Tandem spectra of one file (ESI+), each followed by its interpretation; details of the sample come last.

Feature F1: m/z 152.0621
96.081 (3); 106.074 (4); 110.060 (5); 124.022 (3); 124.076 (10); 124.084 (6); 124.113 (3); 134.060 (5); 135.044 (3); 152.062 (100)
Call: No formula scored well. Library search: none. Observed at 6.2 min.

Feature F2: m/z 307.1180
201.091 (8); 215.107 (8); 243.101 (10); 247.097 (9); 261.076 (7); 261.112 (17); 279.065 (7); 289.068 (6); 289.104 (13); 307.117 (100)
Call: Composition C16H19O6+; not identified further. Observed at 6.2 min.

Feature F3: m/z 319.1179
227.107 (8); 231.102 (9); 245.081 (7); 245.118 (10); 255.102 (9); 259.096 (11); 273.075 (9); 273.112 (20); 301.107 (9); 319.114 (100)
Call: Mass differences fit CH2O2 + H2O to 255.102, C2H2O3 to 245.118. No formula scored well. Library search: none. Observed at 6.2 min.

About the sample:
Acquired on: Orbitrap QExactive HF
Preparation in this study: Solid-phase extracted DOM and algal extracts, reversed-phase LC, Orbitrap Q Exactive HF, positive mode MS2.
Run details: run type: standard; material: Suwannee River NOM reference standard
Study: DOM Interlab-LCMS 2021 - lab15
Tags: DOM, Interlab Study
